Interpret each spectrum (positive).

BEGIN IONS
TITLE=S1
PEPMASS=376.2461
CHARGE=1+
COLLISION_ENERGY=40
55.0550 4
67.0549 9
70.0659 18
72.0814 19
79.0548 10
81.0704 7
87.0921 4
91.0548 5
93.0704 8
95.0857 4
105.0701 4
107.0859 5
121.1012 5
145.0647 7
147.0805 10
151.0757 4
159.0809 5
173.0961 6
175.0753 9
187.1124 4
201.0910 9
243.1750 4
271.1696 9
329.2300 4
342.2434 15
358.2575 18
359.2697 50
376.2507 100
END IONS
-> Fragments with one fitting formula: 121.1012 C9H13+, 107.0859 C8H11+, 105.0701 C8H9+, 95.0857 C7H11+, 93.0704 C7H9+, 91.0548 C7H7+, 87.0921 C4H11N2+, 81.0704 C6H9+, 79.0548 C6H7+, 72.0814 C4H10N+, 70.0659 C4H8N+, 67.0549 C5H7+, 55.0550 C4H7+. Possible markers: 70.0659 (proline immonium). RT 376 s.

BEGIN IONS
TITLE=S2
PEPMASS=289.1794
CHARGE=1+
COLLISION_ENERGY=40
55.0550 10 C4H7+
57.0706 8 C4H9+
67.0549 10 C5H7+
69.0705 24 C5H9+
79.0547 8 C6H7+
81.0704 29 C6H9+
83.0858 8 C6H11+
90.9771 63
91.0548 9 C7H7+
93.0703 30 C7H9+
95.0495 100 C6H7O+
95.0859 23 C7H11+
105.0703 14 C8H9+
107.0859 18 C8H11+
109.0650 20 C7H9O+
109.1015 15 C8H13+
119.0857 15 C9H11+
121.1013 14 C9H13+
123.1171 9 C9H15+
133.1012 10 C10H13+
135.1166 9 C10H15+
145.1012 9 C11H13+
147.1167 11 C11H15+
159.1170 9 C12H15+
163.1117 9 C11H15O+
220.9345 42
271.2422 14
289.1786 55 C18H25O3+ precursor
END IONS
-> Best ion formula, uncertain: C18H25O3+. Confidence 0.88. The spectrum may be mixed. RT 376 s.
Candidates for C18H24O3 [M+H]+, with the chance of each: 24% Estriol, CC12CCC3c4ccc(O)cc4CCC3C1CC(O)C2O; 5% Hynapene B, CC1=C(C=CC=CC(=O)O)C2C(C)CC(C)CC2CC1=O; 71% other

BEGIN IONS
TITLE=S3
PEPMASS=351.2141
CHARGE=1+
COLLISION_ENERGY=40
300.9771 1
333.2040 1 C18H30NaO4+
351.2140 100 C18H32NaO5+ precursor
END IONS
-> Likely formula C18H32O5 ([M+Na]+, ion C18H32NaO5+). Confidence 0.81. RT 376 s.

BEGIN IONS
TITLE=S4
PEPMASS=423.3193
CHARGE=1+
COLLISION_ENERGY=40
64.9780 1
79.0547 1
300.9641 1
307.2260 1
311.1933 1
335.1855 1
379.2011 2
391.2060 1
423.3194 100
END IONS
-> Ion formula C22H44N2NaO4+; adduct and structure open. This ion alone may not settle the call. RT 376 s.

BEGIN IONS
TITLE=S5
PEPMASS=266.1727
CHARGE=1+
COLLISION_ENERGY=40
55.0548 1 C4H7+
57.0705 1 C4H9+
62.9825 2
67.0548 1 C5H7+
69.0704 1 C5H9+
81.0700 1 C6H9+
95.0855 1 C7H11+
107.0854 1 C8H11+
109.1009 1 C8H13+
248.1651 1
266.1725 100 C13H25NNaO3+ precursor
END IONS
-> Likely formula C13H25NO3 ([M+Na]+, ion C13H25NNaO3+). This ion alone may not settle the call. Confidence 0.92. RT 377 s.

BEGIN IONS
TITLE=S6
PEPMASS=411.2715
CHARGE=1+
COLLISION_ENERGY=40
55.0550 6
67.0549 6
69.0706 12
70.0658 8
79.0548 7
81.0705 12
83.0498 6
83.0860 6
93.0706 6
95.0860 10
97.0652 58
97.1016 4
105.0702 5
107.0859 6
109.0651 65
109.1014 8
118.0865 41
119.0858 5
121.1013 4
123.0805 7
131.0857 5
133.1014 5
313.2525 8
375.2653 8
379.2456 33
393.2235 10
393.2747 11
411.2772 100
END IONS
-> Precursor loses CH4O to 379.2456. Fragments with one fitting formula: 133.1014 C10H13+, 131.0857 C10H11+, 123.0805 C8H11O+, 121.1013 C9H13+, 119.0858 C9H11+, 118.0865 C5H12NO2+, 109.1014 C8H13+, 109.0651 C7H9O+, 107.0859 C8H11+, 105.0702 C8H9+, 97.1016 C7H13+, 97.0652 C6H9O+, 95.0860 C7H11+, 93.0706 C7H9+, 83.0860 C6H11+, 83.0498 C5H7O+, 81.0705 C6H9+, 79.0548 C6H7+, 70.0658 C4H8N+, 69.0706 C5H9+, 67.0549 C5H7+, 55.0550 C4H7+. The spectrum may be mixed. RT 377 s.

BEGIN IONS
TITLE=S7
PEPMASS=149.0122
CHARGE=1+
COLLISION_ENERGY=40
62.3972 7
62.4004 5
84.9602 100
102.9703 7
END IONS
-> Probably not a sample metabolite as such: calcium adduct ion, CaC3H9O4+. Confidence 0.96. RT 377 s.

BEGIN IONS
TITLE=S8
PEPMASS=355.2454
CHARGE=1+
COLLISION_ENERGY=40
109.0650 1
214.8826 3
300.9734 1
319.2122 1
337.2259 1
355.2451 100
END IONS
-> Best ion formula, uncertain: C18H36NaO5+. A better scan would help confirm this. RT 377 s.

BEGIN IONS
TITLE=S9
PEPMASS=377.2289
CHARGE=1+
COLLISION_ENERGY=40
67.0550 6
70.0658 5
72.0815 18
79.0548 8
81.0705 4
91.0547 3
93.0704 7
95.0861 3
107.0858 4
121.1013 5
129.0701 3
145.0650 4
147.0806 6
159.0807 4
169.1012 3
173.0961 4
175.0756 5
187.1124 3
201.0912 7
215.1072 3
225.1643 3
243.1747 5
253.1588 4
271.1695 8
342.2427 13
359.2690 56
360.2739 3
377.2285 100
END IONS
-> Fragments with one fitting formula: 129.0701 C10H9+, 121.1013 C9H13+, 107.0858 C8H11+, 95.0861 C7H11+, 93.0704 C7H9+, 91.0547 C7H7+, 81.0705 C6H9+, 79.0548 C6H7+, 72.0815 C4H10N+, 70.0658 C4H8N+, 67.0550 C5H7+. The spectrum may be mixed. RT 377 s.

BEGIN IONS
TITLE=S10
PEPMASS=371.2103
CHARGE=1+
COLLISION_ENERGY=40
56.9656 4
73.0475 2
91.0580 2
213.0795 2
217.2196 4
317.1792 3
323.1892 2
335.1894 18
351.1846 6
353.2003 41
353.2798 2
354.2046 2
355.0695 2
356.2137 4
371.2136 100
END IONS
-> Probably not a sample metabolite as such: calcium adduct ion, CaC18H35O5+. Confidence 0.53. RT 377 s.

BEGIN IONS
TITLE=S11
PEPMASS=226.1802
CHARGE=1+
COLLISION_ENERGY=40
55.0550 10 C4H7+
57.0706 8 C4H9+
67.0549 6 C5H7+
69.0705 10 C5H9+
79.0548 5 C6H7+
81.0705 16 C6H9+
83.0861 15 C6H11+
90.9771 100
93.0704 7 C7H9+
95.0860 16 C7H11+
97.0655 5 C6H9O+
97.1016 10 C7H13+
107.0858 9 C8H11+
121.1013 9 C9H13+
158.9642 19
163.1483 15 C12H19+
180.1747 28 C12H22N+
181.1589 6 C12H21O+
198.1849 7 C12H24NO+
208.1698 5 C13H22NO+
226.1803 79 C13H24NO2+ precursor
END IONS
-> Best ion formula, uncertain: C13H24NO2+. Confidence 0.88. RT 377 s.

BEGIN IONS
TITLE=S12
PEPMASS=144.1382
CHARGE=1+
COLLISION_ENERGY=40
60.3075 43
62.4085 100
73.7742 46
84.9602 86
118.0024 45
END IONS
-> Best ion formula, uncertain: C8H18NO+. A better scan would help confirm this. Much of the strong signal is not assigned to this ion. RT 378 s.

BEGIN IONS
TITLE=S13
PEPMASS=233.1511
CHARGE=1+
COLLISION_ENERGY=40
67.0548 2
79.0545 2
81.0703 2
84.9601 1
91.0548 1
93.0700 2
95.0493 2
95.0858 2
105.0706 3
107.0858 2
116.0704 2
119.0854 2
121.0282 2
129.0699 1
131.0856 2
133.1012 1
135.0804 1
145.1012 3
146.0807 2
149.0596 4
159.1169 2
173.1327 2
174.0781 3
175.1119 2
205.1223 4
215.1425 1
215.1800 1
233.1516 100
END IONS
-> Precursor loses C3H9N to 174.0781. Fragments with one fitting formula: 174.0781 C8H8N5+, 159.1169 C12H15+, 116.0704 C5H10NO2+, 107.0858 C8H11+, 95.0858 C7H11+, 95.0493 C6H7O+, 93.0700 C7H9+, 81.0703 C6H9+, 79.0545 C6H7+, 67.0548 C5H7+. RT 378 s.

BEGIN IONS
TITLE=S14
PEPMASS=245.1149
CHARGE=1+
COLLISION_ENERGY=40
55.0549 4 C4H7+
69.0705 6 C5H9+
81.0703 5 C6H9+
93.0703 4 C7H9+
95.0860 5 C7H11+
107.0861 4 C8H11+
119.0854 5 C9H11+
133.1011 5 C10H13+
149.1331 4 C11H17+
161.1333 3 C12H17+
215.8571 27
227.1825 16
245.1138 100 C13H18NaO3+ precursor
END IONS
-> Best ion formula, uncertain: C13H18NaO3+. May be an in-source fragment. Confidence 0.88. The spectrum may be mixed. RT 378 s.

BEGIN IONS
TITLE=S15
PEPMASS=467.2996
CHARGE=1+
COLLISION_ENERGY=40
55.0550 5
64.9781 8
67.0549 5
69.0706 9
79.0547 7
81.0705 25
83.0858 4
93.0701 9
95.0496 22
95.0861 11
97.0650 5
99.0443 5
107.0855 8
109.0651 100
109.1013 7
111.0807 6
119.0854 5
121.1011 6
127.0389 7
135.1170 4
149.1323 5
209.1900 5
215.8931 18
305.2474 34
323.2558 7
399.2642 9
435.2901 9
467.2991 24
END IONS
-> Tentative formulas, best first: C26H43O7+, score 0.68. The first would be C26H42O7 as [M+H]+. If C26H43O7+: peaks explained: 305.2474 C20H33O2+, 209.1900 C14H25O+, 149.1323 C11H17+, 135.1170 C10H15+, 127.0389 C6H7O3+, 121.1011 C9H13+, 119.0854 C9H11+, 111.0807 C7H11O+, 109.1013 C8H13+, 109.0651 C7H9O+, 107.0855 C8H11+, 99.0443 C5H7O2+, 97.0650 C6H9O+, 95.0861 C7H11+, 95.0496 C6H7O+, 93.0701 C7H9+, 83.0858 C6H11+, 81.0705 C6H9+, 79.0547 C6H7+, 69.0706 C5H9+, 67.0549 C5H7+, 55.0550 C4H7+. Precursor loses C6H10O5 to 305.2474. RT 378 s.

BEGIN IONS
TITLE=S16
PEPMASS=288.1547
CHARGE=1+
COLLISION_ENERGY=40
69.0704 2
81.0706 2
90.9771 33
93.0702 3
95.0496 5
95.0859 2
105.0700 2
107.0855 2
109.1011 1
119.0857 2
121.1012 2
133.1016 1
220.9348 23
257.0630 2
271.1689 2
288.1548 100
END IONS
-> Fragments with one fitting formula: 121.1012 C9H13+, 119.0857 C9H11+, 107.0855 C8H11+, 95.0859 C7H11+, 95.0496 C6H7O+, 93.0702 C7H9+, 81.0706 C6H9+, 69.0704 C5H9+. RT 378 s.

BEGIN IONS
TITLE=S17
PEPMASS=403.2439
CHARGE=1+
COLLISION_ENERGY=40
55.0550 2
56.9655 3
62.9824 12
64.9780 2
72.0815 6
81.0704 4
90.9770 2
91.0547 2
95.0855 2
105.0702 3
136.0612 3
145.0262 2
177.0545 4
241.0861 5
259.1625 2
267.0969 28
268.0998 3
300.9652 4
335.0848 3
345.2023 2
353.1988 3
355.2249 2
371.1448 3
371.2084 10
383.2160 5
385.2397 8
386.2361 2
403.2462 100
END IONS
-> Fragments with one fitting formula: 105.0702 C8H9+, 95.0855 C7H11+, 91.0547 C7H7+, 81.0704 C6H9+, 72.0815 C4H10N+, 55.0550 C4H7+. The spectrum may be mixed. RT 378 s.

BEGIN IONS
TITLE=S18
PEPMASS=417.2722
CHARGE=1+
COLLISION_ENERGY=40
58.0659 20 C3H8N+
67.0549 12 C5H7+
69.0705 6 C5H9+
70.0658 100 C4H8N+
79.0548 5 C6H7+
81.0705 18 C6H9+
83.0861 5 C6H11+
87.0922 5 C4H11N2+
88.0762 13 C4H10NO+
91.0547 5 C7H7+
93.0704 7 C7H9+
95.0860 14 C7H11+
105.0703 5 C8H9+
107.0859 5 C8H11+
109.1014 7 C8H13+
119.0857 5 C9H11+
121.1012 6 C9H13+
133.1013 6 C10H13+
167.0707 6 C9H11O3+
182.1177 5 C10H16NO2+
231.2055 6
316.2527 6
334.2619 14 C20H34N2O2+•
363.2859 4
381.2958 11
399.3053 86
399.3710 14
400.3041 5
END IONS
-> Likely formula C22H38N2O4 ([M+Na]+, ion C22H38N2NaO4+). This ion alone may not settle the call. Confidence 0.78. The spectrum may be mixed. RT 379 s.

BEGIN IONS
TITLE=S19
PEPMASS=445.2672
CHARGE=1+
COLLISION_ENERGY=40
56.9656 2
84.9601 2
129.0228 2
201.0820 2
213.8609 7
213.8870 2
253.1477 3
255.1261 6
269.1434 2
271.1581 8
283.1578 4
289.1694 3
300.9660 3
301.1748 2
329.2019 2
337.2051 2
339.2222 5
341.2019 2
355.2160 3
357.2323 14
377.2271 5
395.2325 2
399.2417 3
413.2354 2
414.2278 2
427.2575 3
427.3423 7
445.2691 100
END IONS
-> Best ion formula, uncertain: C23H38N2NaO5+. This ion alone may not settle the call. The spectrum may be mixed. RT 379 s.

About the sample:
Organism or sample type: Triticum aestivum
Instrument: Thermo Q Exactive HF-X Orbitrap
Material: grain
Strain: Zhoumai 22
Method: positive polarity, C18
Extract: 80% methanol
Sample: sample source: wheat grains; cultivar: ZM22
Data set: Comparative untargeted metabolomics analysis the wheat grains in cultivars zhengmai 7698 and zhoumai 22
